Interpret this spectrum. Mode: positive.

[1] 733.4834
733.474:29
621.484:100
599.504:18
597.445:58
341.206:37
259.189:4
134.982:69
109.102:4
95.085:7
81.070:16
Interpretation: Likely CCC=CCC=CCC=CCC=CCCCCCCC(=O)OC(COC(=O)CCCCCCCCCCCCCCC)COP(=O)(O)OC or a close isomer (C40H71O8P, [M+Na]+). Likely class: Glycerophospholipids. RT = 392 s.
Fragment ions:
  81.070: C6H9+
  95.085: C7H11+
  109.102: C8H13+
  134.982: CH5NaO4P+
  733.474: precursor
Possible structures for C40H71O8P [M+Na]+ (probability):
  CCC=CCC=CCC=CCC=CCCCCC(=O)OC(COC(=O)CCCCCCCCCCCCCCCCC)COP(=O)(O)OC, p=0.15
  CCC=CCC=CCC=CCC=CCCCCCCC(=O)OC(COC(=O)CCCCCCCCCCCCCCC)COP(=O)(O)OC, p=0.10
  other, p=0.75

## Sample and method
Sample origin: Zea mays, Bacillus subtilis
MS platform: Q-Exactive
Preparation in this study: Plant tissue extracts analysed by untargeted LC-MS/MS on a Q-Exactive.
Sample metadata: time: time point T1; material: seed
Data set: Corn Time Laps II
MassIVE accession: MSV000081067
